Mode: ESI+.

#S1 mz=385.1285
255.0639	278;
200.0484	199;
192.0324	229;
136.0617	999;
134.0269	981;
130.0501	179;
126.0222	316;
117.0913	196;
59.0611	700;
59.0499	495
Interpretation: [M+H]+ of C14H20N6O5S; best candidate, uncertain: S-adenosylhomocysteine, Nc1ncnc2c1ncn2C1OC(CSCCC(N)C(=O)O)C(O)C1O. Likely class: 5'-deoxyribonucleosides. tR 106 s.
Candidates for C14H20N6O5S [M+H]+, with the chance of each: S-adenosylhomocysteine, Nc1ncnc2c1ncn2C1OC(CSCCC(N)C(=O)O)C(O)C1O, p=0.65; Nc1ncnc2c1ncn2C1OC(C(O)SCCC(N)C(=O)O)CC1O, p=0.03; none of these, p=0.32
Fragment ions: 134.0269 = C4H8NO2S+; 130.0501 = C5H8NO3+; 126.0222 = C2H8NO3S+; 117.0913 = C6H13O2+; 59.0611 = C2H7N2+; 59.0499 = C3H7O+

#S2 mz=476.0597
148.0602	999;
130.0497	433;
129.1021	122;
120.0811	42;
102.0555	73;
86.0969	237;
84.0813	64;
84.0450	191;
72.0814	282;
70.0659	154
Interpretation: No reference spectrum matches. No confident formula. Fragments with one fitting formula: 130.0497 C5H8NO3+, 129.1021 C6H13N2O+, 102.0555 C4H8NO2+, 86.0969 C5H12N+, 84.0813 C5H10N+, 84.0450 C4H6NO+, 72.0814 C4H10N+, 70.0659 C4H8N+. Commonly read as 86.0969 (leucine or isoleucine immonium), 84.0450 (glutamate or glutamine fragment), 70.0659 (proline immonium), though other structures fit. tR 109 s.

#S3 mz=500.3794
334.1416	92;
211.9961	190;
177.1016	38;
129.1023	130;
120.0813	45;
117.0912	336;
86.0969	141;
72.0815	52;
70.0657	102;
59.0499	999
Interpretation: [M+NH4]+ of C24H50O9; best candidate, uncertain: PPG (8), CC(O)COC(C)COC(C)COC(C)COC(C)COC(C)COC(C)COC(C)CO. tR 120 s.
Candidates for C24H50O9 [M+NH4]+, with the chance of each: PPG (8), CC(O)COC(C)COC(C)COC(C)COC(C)COC(C)COC(C)COC(C)CO, p=0.59; CC(O)COC(C)COC(C)COC(C)COCC(C)OCC(C)OCC(C)OCC(C)O, p=0.06; none of these, p=0.35
Fragment ions: 117.0912 = C6H13O2+; 59.0499 = C3H7O+

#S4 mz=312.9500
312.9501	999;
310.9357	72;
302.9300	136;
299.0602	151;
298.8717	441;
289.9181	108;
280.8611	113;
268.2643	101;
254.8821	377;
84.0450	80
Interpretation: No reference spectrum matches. No confident formula. Fragments with one fitting formula: 84.0450 C4H6NO+. Commonly read as 84.0450 (glutamate or glutamine fragment), though other structures fit. tR 152 s.

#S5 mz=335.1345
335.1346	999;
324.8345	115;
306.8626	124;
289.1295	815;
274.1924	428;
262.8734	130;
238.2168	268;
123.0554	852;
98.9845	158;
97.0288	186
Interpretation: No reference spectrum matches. No confident formula. Losses from the precursor: CH2O2 to 289.1295. Fragments with one fitting formula: 123.0554 C6H7N2O+, 97.0288 C5H5O2+. tR 137 s.

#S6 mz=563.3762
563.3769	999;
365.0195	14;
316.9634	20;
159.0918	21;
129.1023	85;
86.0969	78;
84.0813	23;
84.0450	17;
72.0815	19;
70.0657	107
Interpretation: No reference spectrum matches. No confident formula. Fragments with one fitting formula: 159.0918 C10H11N2+, 129.1023 C6H13N2O+, 86.0969 C5H12N+, 84.0813 C5H10N+, 84.0450 C4H6NO+, 72.0815 C4H10N+, 70.0657 C4H8N+. Commonly read as 159.0918 (tryptophan immonium), 86.0969 (leucine or isoleucine immonium), 84.0813 (lysine or pipecolate immonium), though other structures fit. tR 114 s.

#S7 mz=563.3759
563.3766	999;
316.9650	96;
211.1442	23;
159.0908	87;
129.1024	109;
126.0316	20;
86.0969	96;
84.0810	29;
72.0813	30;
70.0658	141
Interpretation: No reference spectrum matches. No confident formula. Fragments with one fitting formula: 129.1024 C6H13N2O+, 86.0969 C5H12N+, 84.0810 C5H10N+, 72.0813 C4H10N+, 70.0658 C4H8N+. Commonly read as 86.0969 (leucine or isoleucine immonium), 84.0810 (lysine or pipecolate immonium), 70.0658 (proline immonium), though other structures fit. tR 94 s.

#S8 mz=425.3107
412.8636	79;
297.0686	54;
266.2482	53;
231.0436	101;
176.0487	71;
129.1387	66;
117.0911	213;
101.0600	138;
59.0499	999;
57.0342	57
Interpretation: Likely PPG (7), CC(O)COC(C)COC(C)COC(C)COC(C)COC(C)COC(C)CO or a close isomer (C21H44O8, [M+H]+). Likely class: Organooxygen compounds. tR 108 s.
Candidates for C21H44O8 [M+H]+, with the chance of each: PPG (7), CC(O)COC(C)COC(C)COC(C)COC(C)COC(C)COC(C)CO, p=0.49; CC(O)COCC(C)OCC(C)OCC(C)OCC(C)OCC(C)OCC(C)O, p=0.06; none of these, p=0.45
Fragment ions: 117.0911 = C6H13O2+; 101.0600 = C5H9O2+; 59.0499 = C3H7O+; 57.0342 = C3H5O+

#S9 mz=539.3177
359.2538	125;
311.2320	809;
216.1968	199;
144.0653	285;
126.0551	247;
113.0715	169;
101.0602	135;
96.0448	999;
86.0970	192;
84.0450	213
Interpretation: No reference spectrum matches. No confident formula. Fragments with one fitting formula: 126.0551 C6H8NO2+, 113.0715 C5H9N2O+, 101.0602 C5H9O2+, 96.0448 C5H6NO+, 86.0970 C5H12N+, 84.0450 C4H6NO+. Commonly read as 86.0970 (leucine or isoleucine immonium), 84.0450 (glutamate or glutamine fragment), though other structures fit. tR 101 s.

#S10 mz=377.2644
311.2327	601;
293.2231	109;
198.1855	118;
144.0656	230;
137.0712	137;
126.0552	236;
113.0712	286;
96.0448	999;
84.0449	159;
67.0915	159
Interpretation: Ion C18H37N2O6+, likely [M+H]+ of C18H36N2O6; structure open. tR 147 s.
Fragment ions: 311.2327 = C17H31N2O3+; 293.2231 = C17H29N2O2+; 198.1855 = C12H24NO+; 144.0656 = C6H10NO3+; 137.0712 = C7H9N2O+; 126.0552 = C6H8NO2+; 113.0712 = C5H9N2O+; 96.0448 = C5H6NO+; 84.0449 = C4H6NO+

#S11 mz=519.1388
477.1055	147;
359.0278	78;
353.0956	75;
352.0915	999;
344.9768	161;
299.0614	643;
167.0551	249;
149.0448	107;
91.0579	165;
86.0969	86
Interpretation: Likely siloxane background ion. This scan alone may not settle the call. tR 117 s.

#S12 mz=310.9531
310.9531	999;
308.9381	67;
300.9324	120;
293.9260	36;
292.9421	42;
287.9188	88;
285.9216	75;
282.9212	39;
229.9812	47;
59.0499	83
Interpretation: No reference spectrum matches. No confident formula. tR 124 s.

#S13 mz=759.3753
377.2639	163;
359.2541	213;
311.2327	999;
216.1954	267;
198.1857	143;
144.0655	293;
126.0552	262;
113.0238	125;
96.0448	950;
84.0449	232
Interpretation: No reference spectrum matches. No confident formula. Fragments with one fitting formula: 144.0655 C6H10NO3+, 126.0552 C6H8NO2+, 113.0238 C5H5O3+, 96.0448 C5H6NO+, 84.0449 C4H6NO+. Commonly read as 84.0449 (glutamate or glutamine fragment), though other structures fit. tR 105 s.

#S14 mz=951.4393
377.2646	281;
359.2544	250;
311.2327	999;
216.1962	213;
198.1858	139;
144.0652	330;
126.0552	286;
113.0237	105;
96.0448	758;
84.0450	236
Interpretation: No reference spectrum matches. No confident formula. Fragments with one fitting formula: 126.0552 C6H8NO2+, 113.0237 C5H5O3+, 96.0448 C5H6NO+, 84.0450 C4H6NO+. Commonly read as 84.0450 (glutamate or glutamine fragment), though other structures fit. tR 101 s.

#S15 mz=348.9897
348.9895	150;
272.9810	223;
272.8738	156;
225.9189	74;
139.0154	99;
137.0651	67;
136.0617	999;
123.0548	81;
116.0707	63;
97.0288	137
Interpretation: The ion is C9H18Cl3NaO4P+. This scan alone may not settle the call. tR 117 s.

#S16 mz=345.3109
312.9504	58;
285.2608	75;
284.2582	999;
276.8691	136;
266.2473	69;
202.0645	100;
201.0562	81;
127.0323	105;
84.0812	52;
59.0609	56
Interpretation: Ion formula probably C19H41N2O3+. This scan alone may not settle the call. tR 106 s.
Fragment ions: 284.2582 = C17H34NO2+; 84.0812 = C5H10N+; 59.0609 = C2H7N2+

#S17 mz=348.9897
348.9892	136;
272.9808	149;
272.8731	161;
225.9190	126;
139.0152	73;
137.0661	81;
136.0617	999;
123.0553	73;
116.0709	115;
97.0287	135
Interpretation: Ion formula probably C9H18Cl3NaO4P+. Another ion of the same compound would help confirm this. tR 92 s.

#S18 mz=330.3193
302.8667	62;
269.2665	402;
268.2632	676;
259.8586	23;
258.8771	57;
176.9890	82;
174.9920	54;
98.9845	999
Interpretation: Ion formula probably C19H41N2O2+. What was isolated is the M+1 isotope of that ion. tR 123 s.

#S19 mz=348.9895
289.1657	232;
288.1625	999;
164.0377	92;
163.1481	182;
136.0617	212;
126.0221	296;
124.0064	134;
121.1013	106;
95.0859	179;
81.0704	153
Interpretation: The ion is C9H18Cl3NaO4P+. This scan alone may not settle the call. Some main peaks are unassigned, so the spectrum may be mixed. tR 159 s.

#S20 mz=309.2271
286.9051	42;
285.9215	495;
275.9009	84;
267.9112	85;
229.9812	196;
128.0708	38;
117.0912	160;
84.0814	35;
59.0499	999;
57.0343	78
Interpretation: Ion C15H33O6+, likely [M+H]+ of C15H32O6; structure open. This scan alone may not settle the call. tR 98 s.
Fragment ions: 117.0912 = C6H13O2+; 59.0499 = C3H7O+; 57.0343 = C3H5O+

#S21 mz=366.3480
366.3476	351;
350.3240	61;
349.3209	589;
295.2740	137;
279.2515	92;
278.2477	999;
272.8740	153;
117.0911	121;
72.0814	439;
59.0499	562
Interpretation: Ion C22H44N3O+, likely [M+H]+ of C22H43N3O; structure open. tR 132 s.
Fragment ions: 366.3476 = precursor; 278.2477 = C18H32NO+; 72.0814 = C4H10N+; 59.0499 = C3H7O+

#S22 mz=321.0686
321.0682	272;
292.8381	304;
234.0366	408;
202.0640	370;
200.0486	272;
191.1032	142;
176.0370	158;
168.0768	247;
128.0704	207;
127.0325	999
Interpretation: Ion C10H17N4O4S2+, likely [M+H]+ of C10H16N4O4S2; structure open. tR 127 s.
Candidates for C10H16N4O4S2 [M+H]+, with the chance of each: Cn1cnc(SSCC(N)C(=O)O)c1CC(N)C(=O)O (in silico), p=0.21; none of these, p=0.79
Fragment ions: 321.0682 = precursor; 234.0366 = C7H12N3O2S2+; 200.0486 = C7H10N3O2S+; 191.1032 = C7H15N2O4+; 168.0768 = C7H10N3O2+; 128.0704 = C6H10NO2+; 127.0325 = C5H7N2S+

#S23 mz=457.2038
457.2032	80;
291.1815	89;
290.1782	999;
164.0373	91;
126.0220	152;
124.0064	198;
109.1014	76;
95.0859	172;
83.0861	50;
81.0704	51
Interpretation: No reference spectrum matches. No confident formula. Fragments with one fitting formula: 109.1014 C8H13+, 95.0859 C7H11+, 81.0704 C6H9+. tR 123 s.

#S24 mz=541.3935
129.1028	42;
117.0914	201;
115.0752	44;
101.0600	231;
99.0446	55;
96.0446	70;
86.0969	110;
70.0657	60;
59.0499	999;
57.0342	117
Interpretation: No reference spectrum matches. No confident formula. Fragments with one fitting formula: 117.0914 C6H13O2+, 101.0600 C5H9O2+, 99.0446 C5H7O2+, 96.0446 C5H6NO+, 86.0969 C5H12N+, 70.0657 C4H8N+. tR 116 s.

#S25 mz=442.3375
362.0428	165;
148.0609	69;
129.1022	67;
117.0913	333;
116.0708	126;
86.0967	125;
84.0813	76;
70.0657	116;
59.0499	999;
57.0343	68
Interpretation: Likely PPG (7), CC(O)COC(C)COC(C)COC(C)COC(C)COC(C)COC(C)CO (C21H44O8, [M+NH4]+). tR 99 s.
Candidates for C21H44O8 [M+NH4]+, with the chance of each: PPG (7), CC(O)COC(C)COC(C)COC(C)COC(C)COC(C)COC(C)CO, p=0.73; none of these, p=0.27
Fragment ions: 117.0913 = C6H13O2+; 59.0499 = C3H7O+; 57.0343 = C3H5O+

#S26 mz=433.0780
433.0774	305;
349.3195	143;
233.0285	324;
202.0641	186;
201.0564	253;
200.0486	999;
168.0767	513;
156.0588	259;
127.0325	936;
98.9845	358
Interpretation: Ion C14H21N6O4S3+, likely [M+H]+ of C14H20N6O4S3; structure open. tR 134 s.
Candidates for C14H20N6O4S3 [M+H]+, with the chance of each: Cn1cnc(SSSc2ncn(C)c2CC(N)C(=O)O)c1CC(N)C(=O)O (in silico), p=0.19; none of these, p=0.81
Fragment ions: 433.0774 = precursor; 202.0641 = C7H12N3O2S+; 200.0486 = C7H10N3O2S+; 168.0767 = C7H10N3O2+; 156.0588 = C6H10N3S+; 127.0325 = C5H7N2S+

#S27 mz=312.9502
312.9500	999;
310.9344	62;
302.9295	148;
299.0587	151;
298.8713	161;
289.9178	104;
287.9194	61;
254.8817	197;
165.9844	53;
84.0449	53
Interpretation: Likely inorganic or metal-containing ion. tR 120 s.

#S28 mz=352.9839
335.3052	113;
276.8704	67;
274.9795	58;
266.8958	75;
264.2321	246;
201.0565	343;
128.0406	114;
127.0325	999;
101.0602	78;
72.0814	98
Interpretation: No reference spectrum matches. No confident formula. Fragments with one fitting formula: 101.0602 C5H9O2+, 72.0814 C4H10N+. tR 141 s.

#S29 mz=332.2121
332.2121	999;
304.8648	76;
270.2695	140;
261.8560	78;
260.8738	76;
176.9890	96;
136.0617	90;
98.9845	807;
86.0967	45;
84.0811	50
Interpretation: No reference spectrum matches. No confident formula. Fragments with one fitting formula: 86.0967 C5H12N+, 84.0811 C5H10N+. tR 103 s.

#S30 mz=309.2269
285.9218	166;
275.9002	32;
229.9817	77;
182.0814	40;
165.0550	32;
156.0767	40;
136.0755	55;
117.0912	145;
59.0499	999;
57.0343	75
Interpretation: Ion C15H33O6+, likely [M+H]+ of C15H32O6; structure open. This scan alone may not settle the call. tR 139 s.
Candidates for C15H32O6 [M+H]+, with the chance of each: PPG (5), CC(O)COC(C)COC(C)COC(C)COC(C)CO, p=0.10; none of these, p=0.90
Fragment ions: 117.0912 = C6H13O2+; 59.0499 = C3H7O+; 57.0343 = C3H5O+

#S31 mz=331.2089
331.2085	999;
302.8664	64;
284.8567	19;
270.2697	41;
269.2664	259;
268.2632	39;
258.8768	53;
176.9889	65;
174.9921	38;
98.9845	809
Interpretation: Ion C15H32NaO6+, likely [M+Na]+ of C15H32O6; structure open. Another ion of the same compound would help confirm this. tR 130 s.

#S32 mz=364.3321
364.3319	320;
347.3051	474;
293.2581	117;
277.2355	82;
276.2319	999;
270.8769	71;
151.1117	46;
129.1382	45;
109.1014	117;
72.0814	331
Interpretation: Ion C22H42N3O+, likely [M+H]+ of C22H41N3O; structure open. tR 119 s.

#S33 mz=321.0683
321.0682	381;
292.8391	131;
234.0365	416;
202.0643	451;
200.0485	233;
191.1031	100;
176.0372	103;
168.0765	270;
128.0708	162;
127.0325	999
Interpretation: Ion C10H17N4O4S2+, likely [M+H]+ of C10H16N4O4S2; structure open. Likely class: Carboxylic acids and derivatives. tR 105 s.
Candidates for C10H16N4O4S2 [M+H]+, with the chance of each: Cn1cnc(SSCC(N)C(=O)O)c1CC(N)C(=O)O (in silico), p=0.21; none of these, p=0.79
Fragment ions: 321.0682 = precursor; 234.0365 = C7H12N3O2S2+; 202.0643 = C7H12N3O2S+; 200.0485 = C7H10N3O2S+; 191.1031 = C7H15N2O4+; 176.0372 = C6H10NO3S+; 168.0765 = C7H10N3O2+; 128.0708 = C6H10NO2+; 127.0325 = C5H7N2S+

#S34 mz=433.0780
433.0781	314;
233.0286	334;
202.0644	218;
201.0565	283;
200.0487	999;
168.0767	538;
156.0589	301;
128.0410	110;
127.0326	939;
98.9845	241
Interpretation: Ion C14H21N6O4S3+, likely [M+H]+ of C14H20N6O4S3; structure open. tR 112 s.
Candidates for C14H20N6O4S3 [M+H]+, with the chance of each: Cn1cnc(SSSc2ncn(C)c2CC(N)C(=O)O)c1CC(N)C(=O)O (in silico), p=0.19; none of these, p=0.81
Fragment ions: 433.0781 = precursor; 202.0644 = C7H12N3O2S+; 200.0487 = C7H10N3O2S+; 168.0767 = C7H10N3O2+; 156.0589 = C6H10N3S+; 127.0326 = C5H7N2S+

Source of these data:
Organism or sample type: Bathymodiolus gladius
Acquired on: Q Exactive
Preparation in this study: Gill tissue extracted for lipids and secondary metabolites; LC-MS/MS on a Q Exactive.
Material: gill tissue
Project: Bathymodiolus comp
